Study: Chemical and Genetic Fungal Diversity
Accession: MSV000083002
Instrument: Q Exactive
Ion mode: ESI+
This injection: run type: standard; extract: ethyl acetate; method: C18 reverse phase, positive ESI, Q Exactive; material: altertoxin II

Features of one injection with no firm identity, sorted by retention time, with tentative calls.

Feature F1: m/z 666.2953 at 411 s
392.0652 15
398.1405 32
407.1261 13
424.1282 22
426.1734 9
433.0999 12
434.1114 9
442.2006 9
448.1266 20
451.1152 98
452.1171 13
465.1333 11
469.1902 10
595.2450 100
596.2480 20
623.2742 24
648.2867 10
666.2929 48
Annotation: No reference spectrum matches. No formula scored well.

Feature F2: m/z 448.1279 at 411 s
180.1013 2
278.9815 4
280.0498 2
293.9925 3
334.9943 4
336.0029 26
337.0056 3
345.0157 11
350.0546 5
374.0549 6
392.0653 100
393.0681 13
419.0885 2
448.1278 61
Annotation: Reads as metal adduct ion. (p = 0.50)

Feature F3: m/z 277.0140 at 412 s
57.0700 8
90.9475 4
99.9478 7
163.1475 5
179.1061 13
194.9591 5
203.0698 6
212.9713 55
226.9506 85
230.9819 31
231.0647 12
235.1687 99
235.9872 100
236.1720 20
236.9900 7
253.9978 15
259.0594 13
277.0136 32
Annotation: Reads as inorganic or metal-containing ion. A better scan would help confirm this. (p = 0.78)

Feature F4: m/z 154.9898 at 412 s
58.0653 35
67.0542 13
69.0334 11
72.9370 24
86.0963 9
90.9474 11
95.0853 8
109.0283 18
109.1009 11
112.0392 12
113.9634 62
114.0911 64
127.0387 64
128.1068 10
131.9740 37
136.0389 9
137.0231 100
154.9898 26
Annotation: Likely iron adduct ion: FeC4H7N2O+. A better scan would help confirm this. (p = 0.91)

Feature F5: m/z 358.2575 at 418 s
55.0180 14 C3H3O+
71.0854 8 C5H11+
84.0442 14 C4H6NO+
100.0390 25 C4H6NO2+
102.0547 56 C4H8NO2+
126.0546 8 C6H8NO2+
154.0494 15 C7H8NO3+
158.1171 40 C8H16NO2+
172.0599 100 C7H10NO4+
214.1067 10 C10H16NO4+
218.1380 20 C10H20NO4+
228.1224 46 C11H18NO4+
246.1328 14 C11H20NO5+
272.0798 26
284.1849 17 C15H26NO4+ loss of C4H10O
290.0907 8
295.0955 14
340.2257 8
Annotation: Likely formula C19H35NO5 ([M+H]+, ion C19H36NO5+). Likely class: Carboxylic acids and derivatives. (p = 0.89)

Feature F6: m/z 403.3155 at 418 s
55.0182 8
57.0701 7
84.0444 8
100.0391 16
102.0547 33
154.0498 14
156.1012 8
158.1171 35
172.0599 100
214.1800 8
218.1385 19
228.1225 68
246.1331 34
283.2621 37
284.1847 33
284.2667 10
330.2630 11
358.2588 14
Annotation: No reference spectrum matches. No formula scored well. Neutral losses: C2H7N to 358.2588. Low-mass fragments fit 158.1171 C8H16NO2+, 156.1012 C8H14NO2+, 154.0498 C7H8NO3+, 102.0547 C4H8NO2+, 100.0391 C4H6NO2+, 84.0444 C4H6NO+, 57.0701 C4H9+, 55.0182 C3H3O+.

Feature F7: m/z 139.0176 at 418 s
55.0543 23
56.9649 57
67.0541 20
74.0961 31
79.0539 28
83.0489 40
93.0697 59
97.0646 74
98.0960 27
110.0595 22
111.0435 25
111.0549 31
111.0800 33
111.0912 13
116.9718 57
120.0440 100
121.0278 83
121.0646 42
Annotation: Likely calcium adduct ion: CaC4H7N2O+. A better scan would help confirm this. (p = 0.77)

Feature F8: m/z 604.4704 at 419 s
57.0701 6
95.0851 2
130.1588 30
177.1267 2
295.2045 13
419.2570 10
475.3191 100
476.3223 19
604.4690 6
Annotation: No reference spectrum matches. Tentative formulas, best first: C40H62NO3+ (score 0.72, explains 82%). Assuming C40H62NO3+: peaks explained: 475.3191 C32H43O3+, 419.2570 C28H35O3+, 295.2045 C21H27O+, 130.1588 C8H20N+, 57.0701 C4H9+.
